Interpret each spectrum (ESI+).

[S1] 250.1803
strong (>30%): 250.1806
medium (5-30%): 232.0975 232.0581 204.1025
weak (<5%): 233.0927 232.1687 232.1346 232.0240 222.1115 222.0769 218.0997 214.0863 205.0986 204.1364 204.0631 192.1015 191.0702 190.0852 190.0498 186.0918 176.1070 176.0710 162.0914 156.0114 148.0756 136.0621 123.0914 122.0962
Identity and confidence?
Best ion formula, uncertain: C15H24NO2+. Eluted at 3.6 min.

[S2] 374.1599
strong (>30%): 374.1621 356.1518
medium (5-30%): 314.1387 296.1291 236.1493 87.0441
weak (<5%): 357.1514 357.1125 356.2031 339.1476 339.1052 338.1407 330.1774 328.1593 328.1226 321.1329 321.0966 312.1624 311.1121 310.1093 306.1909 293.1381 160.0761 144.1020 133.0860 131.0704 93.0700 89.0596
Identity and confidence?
Precursor loses C2H4O2 to 314.1387. Low-mass fragments fit 144.1020 C7H14NO2+, 131.0704 C6H11O3+, 93.0700 C7H9+, 89.0596 C4H9O2+, 87.0441 C4H7O2+. No formula scored well. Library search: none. Eluted at 3.5 min.

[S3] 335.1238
strong (>30%): 335.1239 [C16H19N2O6+ precursor] 317.1130 [C16H17N2O5+]
medium (5-30%): 317.1498 303.1349 299.1023 [C16H15N2O4+] 289.1509 289.1220 275.1396 275.1039 273.1607 271.1081 [C15H15N2O3+] 257.0938 243.1121 [C14H15N2O2+] 205.0977 [C11H13N2O2+]
weak (<5%): 318.1384 317.1896 299.1377 291.1735 287.1027 [C15H15N2O4+] 273.1229 [C15H17N2O3+] 272.0928 246.1126 [C14H16NO3+] 245.0923 [C13H13N2O3+] 244.0970 [C14H14NO3+] 229.0974 [C13H13N2O2+] 201.0908 [C13H13O2+] 173.0959 [C12H13O+] 164.0709 [C9H10NO2+]
What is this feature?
Ion C16H19N2O6+, likely [M+H]+ of C16H18N2O6; structure open. Eluted at 3.4 min.

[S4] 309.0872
strong (>30%): 309.0870 [C17H13N2O4+ precursor] 265.0971 [C16H13N2O2+]
medium (5-30%): 291.1362 291.0750 250.0735 [C15H10N2O2+•] 219.0917 [C15H11N2+] 121.0647
weak (<5%): 291.1704 277.1184 273.1260 265.0644 263.1385 249.1256 247.0862 [C16H11N2O+] 245.1342 221.1285 220.0990 [C15H12N2+•] 204.1016 165.0551 [C9H9O3+] 138.0918 130.0499
What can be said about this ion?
Ion C17H13N2O4+, likely [M+H]+ of C17H12N2O4; structure open. Eluted at 3.4 min.

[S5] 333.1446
strong (>30%): 333.1460 [C17H21N2O5+ precursor]
medium (5-30%): 315.1343 [C17H19N2O4+] 315.0973
weak (<5%): 316.1237 316.0836 315.1706 305.1483 305.1133 [C15H17N2O5+] 301.1190 [C16H17N2O4+] 297.1232 [C17H17N2O3+] 297.0846 289.1564 289.1182 [C15H17N2O4+] 287.1387 [C16H19N2O3+] 287.1027 [C15H15N2O4+] 274.1069 [C15H16NO4+] 273.1214 273.0874 [C14H13N2O4+] 271.1437 [C16H19N2O2+] 271.1074 [C15H15N2O3+] 246.1121 [C14H16NO3+] 199.1118 [C14H15O+] 167.0703 [C9H11O3+] 157.1009 [C12H13+] 137.0596 [C8H9O2+] 136.0996 [C8H12N2+•] 121.0649 [C8H9O+] 95.0490 [C6H7O+]
Identity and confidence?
Best ion formula, uncertain: C17H21N2O5+. Eluted at 3.4 min.

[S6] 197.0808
strong (>30%): 179.0701 [C10H11O3+] 151.0390 [C8H7O3+]
medium (5-30%): 197.0808 [C10H13O4+ precursor] 179.1056 161.0960 151.0752 [C9H11O2+] 141.0546 [C7H9O3+] 137.0597 [C8H9O2+] 135.1167 133.1011 125.0597 [C7H9O2+] 123.0804 109.0648 [C7H9O+] 107.0855 [C8H11+] 95.0491 [C6H7O+]
weak (<5%): 179.1539 137.0961 119.0855 [C9H11+] 95.0854 [C7H11+]
Annotation?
[M+H]+ of C10H12O4; best candidate, uncertain: beta-Hydroxypropiovanillone, COc1cc(C(=O)CCO)ccc1O. Likely class: Organooxygen compounds. Eluted at 3.6 min.
Possible structures for C10H12O4 [M+H]+ (probability): beta-Hydroxypropiovanillone, COc1cc(C(=O)CCO)ccc1O (56%); 3-hydroxy-1-(3-hydroxy-4-methoxyphenyl)propan-1-one, COc1ccc(C(=O)CCO)cc1O (3%); something else (41%)

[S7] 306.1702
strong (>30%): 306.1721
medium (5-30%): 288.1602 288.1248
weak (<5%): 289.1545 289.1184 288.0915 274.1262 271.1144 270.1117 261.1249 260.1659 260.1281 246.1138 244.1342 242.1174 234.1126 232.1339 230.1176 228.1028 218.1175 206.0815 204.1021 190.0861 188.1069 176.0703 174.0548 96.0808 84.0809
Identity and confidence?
Precursor loses H2O to 288.1602, C2H6O to 260.1281. Low-mass fragments fit 96.0808 C6H10N+, 84.0809 C5H10N+. No formula scored well. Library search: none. Eluted at 3.4 min.

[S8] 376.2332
strong (>30%): 376.2326 [C18H34NO7+ precursor] 358.2224 [C18H32NO6+] 236.1492 [C10H22NO5+]
medium (5-30%): 340.2119 [C18H30NO5+] 144.1018 [C7H14NO2+] 95.0855 [C7H11+]
Identity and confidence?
A weak lead: LDGTS 8:1;O, C18H33NO7, [M+H]+. Eluted at 3.6 min.

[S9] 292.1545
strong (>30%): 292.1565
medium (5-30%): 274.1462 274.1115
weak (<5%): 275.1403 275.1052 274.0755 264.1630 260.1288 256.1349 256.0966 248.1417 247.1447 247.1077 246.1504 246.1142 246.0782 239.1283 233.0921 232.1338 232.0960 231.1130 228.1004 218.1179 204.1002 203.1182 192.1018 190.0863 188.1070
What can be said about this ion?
Precursor loses CH4O to 260.1288, C2H4O2 to 232.1338. No formula scored well. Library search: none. Eluted at 3.4 min.

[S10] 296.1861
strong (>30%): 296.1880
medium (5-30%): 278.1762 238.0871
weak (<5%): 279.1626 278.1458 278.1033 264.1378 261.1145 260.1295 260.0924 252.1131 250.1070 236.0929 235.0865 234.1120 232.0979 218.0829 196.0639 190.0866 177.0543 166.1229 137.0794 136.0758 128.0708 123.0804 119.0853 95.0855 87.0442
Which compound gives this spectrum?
Precursor loses H2O to 278.1762. Low-mass fragments fit 166.1229 C10H16NO+, 136.0758 C8H10NO+, 128.0708 C6H10NO2+, 119.0853 C9H11+, 95.0855 C7H11+, 87.0442 C4H7O2+. No formula scored well. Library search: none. Eluted at 3.5 min.

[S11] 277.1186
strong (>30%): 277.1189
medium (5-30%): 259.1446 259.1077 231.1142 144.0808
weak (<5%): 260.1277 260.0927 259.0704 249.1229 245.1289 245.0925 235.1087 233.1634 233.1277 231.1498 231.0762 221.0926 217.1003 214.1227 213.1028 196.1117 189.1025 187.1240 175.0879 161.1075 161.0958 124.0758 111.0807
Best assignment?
Composition C14H17N2O4+; not identified further. Eluted at 3.5 min.

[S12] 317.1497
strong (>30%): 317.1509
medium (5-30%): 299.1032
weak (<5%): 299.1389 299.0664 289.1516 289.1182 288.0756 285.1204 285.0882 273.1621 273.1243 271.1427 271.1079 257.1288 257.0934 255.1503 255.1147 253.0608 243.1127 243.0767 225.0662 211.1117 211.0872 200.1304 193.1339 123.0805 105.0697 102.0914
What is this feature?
Composition C17H21N2O4+; not identified further. This scan alone may not settle the call. Eluted at 3.5 min.

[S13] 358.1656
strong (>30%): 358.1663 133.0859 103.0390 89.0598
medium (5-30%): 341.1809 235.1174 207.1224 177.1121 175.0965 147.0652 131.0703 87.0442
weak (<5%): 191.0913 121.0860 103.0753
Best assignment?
Tentative formulas, best first: C20H24NO5+ 0.58. Under C20H24NO5+: fragment formulas: 191.0913 C8H15O5+, 175.0965 C8H15O4+, 147.0652 C6H11O4+, 131.0703 C6H11O3+, 103.0753 C5H11O2+, 103.0390 C4H7O3+, 87.0442 C4H7O2+. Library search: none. Eluted at 3.4 min.

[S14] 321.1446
strong (>30%): 321.1457 [C16H21N2O5+ precursor]
medium (5-30%): 303.1711 303.1340 [C16H19N2O4+] 303.0969 289.1178 [C15H17N2O4+] 259.1800
weak (<5%): 304.1212 293.1505 [C15H21N2O4+] 285.1202 277.1562 276.1706 276.1277 275.1383 [C15H19N2O3+] 275.1021 [C14H15N2O4+] 271.1078 [C15H15N2O3+] 261.1231 [C14H17N2O3+] 259.1443 [C15H19N2O2+] 245.1293 [C14H17N2O2+] 243.1122 [C14H15N2O2+] 231.1131 [C13H15N2O2+] 227.1177 [C14H15N2O+] 219.0773 [C11H11N2O3+] 215.1077 191.0839 190.0862 [C11H12NO2+] 189.0905 [C12H13O2+] 177.1024 [C10H13N2O+] 139.0863 [C7H11N2O+]
What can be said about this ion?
Ion C16H21N2O5+, likely [M+H]+ of C16H20N2O5; structure open. Eluted at 3.4 min.

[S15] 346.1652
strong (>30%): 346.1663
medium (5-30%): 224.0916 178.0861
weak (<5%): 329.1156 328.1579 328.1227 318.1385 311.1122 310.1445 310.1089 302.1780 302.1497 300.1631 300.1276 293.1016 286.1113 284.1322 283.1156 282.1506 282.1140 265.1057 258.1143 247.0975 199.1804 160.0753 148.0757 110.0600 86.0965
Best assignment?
Precursor loses 2 H2O to 310.1445. Low-mass fragments fit 110.0600 C6H8NO+, 86.0965 C5H12N+. Commonly read as 86.0965 (leucine or isoleucine immonium), though other structures fit. No formula scored well. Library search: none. Eluted at 3.3 min.

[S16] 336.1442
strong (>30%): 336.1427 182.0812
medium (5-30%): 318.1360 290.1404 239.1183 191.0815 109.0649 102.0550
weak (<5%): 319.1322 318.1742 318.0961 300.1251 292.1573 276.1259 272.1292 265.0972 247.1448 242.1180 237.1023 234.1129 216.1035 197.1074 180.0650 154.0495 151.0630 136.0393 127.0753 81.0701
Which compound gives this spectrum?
Ion C17H22NO6+, likely [M+H]+ of C17H21NO6; structure open. Eluted at 3.4 min.

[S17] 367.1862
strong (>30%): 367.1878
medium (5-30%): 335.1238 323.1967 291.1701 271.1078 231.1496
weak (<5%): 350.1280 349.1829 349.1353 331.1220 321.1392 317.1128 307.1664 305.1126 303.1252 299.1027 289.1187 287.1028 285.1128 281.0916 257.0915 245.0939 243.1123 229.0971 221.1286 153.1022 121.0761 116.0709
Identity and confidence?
Precursor loses CO2 to 323.1967, C6H10O4 to 221.1286. Low-mass fragments fit 153.1022 C8H13N2O+, 121.0761 C7H9N2+, 116.0709 C5H10NO2+. Tentative formulas, best first: C18H27N2O6+ 0.17. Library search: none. Eluted at 3.4 min.

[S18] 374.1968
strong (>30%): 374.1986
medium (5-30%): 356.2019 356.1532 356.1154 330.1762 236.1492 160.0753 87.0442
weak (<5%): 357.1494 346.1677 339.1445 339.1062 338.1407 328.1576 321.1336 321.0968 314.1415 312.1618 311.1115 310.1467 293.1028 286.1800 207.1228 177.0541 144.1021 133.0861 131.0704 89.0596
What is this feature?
Low-mass fragments fit 144.1021 C7H14NO2+, 131.0704 C6H11O3+, 89.0596 C4H9O2+, 87.0442 C4H7O2+. No formula scored well. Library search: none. Eluted at 3.5 min.

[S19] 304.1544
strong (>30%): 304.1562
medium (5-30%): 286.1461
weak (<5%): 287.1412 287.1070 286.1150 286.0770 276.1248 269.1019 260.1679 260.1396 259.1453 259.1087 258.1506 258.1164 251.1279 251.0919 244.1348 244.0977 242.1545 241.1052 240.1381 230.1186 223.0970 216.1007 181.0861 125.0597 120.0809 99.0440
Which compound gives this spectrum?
Precursor loses CH2O2 + H2O to 240.1381. Low-mass fragments fit 125.0597 C7H9O2+, 120.0809 C8H10N+, 99.0440 C5H7O2+. No formula scored well. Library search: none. Eluted at 3.4 min.

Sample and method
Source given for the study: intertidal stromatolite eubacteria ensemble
MS platform: Q Exactive
This injection: setting: stromatolite barrage pool; site: S4; material: pool water (dissolved organic matter); method: C18 reverse phase, positive ESI, Q Exactive
Dataset: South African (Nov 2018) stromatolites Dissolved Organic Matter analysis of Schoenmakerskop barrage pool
